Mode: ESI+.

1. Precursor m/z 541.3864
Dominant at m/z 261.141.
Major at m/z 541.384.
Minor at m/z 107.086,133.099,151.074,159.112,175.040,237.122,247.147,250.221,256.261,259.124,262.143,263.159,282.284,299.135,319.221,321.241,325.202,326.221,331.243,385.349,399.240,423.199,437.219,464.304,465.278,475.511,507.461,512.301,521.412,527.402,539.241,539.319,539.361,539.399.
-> Candidate ion formulas, none certain: C29H53N2O7+, score 0.08. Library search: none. Observed at 350 s.

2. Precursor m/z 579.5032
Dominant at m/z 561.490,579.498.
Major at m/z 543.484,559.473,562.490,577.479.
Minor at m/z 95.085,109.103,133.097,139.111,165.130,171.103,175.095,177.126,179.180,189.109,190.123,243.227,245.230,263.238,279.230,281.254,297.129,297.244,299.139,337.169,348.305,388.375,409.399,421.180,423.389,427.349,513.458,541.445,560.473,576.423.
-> Best ion formula, uncertain: C36H67O5+. A better scan would help confirm this. Observed at 354 s.

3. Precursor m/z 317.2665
Dominant at m/z 245.225 [C18H29+],263.237 [C18H31O+],281.244.
Major at m/z 81.070 [C6H9+],95.083,97.101 [C7H13+],107.087 [C8H11+],109.101 [C8H13+],111.115 [C8H15+],139.115,141.126 [C9H17O+],155.103,179.181,193.158,253.253 [C17H33O+],299.260 [C18H35O3+].
Minor at m/z 83.086 [C6H11+],111.079 [C7H11O+],125.129,135.115,137.096 [C9H13O+],137.133 [C10H17+],139.147 [C10H19+],147.117 [C11H15+],151.111 [C10H15O+],151.143,153.127 [C10H17O+],155.143 [C10H19O+],161.131 [C12H17+],165.129 [C11H17O+],165.164 [C12H21+],179.149,197.144,254.255,264.239,300.261.
-> Ion formula C18H37O4+; adduct and structure open. A better scan would help confirm this. Estimated probability 0.95. Observed at 357 s.

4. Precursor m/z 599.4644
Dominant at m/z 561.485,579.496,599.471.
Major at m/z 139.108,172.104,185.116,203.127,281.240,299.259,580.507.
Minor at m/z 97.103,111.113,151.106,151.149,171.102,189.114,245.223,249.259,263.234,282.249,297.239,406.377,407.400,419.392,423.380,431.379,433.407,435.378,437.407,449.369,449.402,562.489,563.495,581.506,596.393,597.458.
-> Best ion formula, uncertain: C36H64NaO5+. Another ion of the same compound would help confirm this. Observed at 364 s.

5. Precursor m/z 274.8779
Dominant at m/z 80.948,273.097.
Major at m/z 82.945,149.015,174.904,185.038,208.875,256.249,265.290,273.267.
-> Likely inorganic or metal-containing ion. A better scan would help confirm this. Estimated probability 0.60. Observed at 438 s.

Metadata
Sample origin: Homo sapiens
MS platform: maXis
Study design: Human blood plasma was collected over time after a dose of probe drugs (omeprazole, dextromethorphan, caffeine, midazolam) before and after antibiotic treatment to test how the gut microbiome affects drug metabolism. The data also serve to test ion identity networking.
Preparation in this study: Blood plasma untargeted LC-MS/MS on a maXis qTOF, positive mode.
Treatment: probe drugs (omeprazole, dextromethorphan, caffeine, midazolam)
Method: LC-MS/MS positive mode maXis
Time: 360 min after dosing
Clinical group: before antibiotics
Material: blood plasma
Dataset: INN - Drug Metabolism Blood
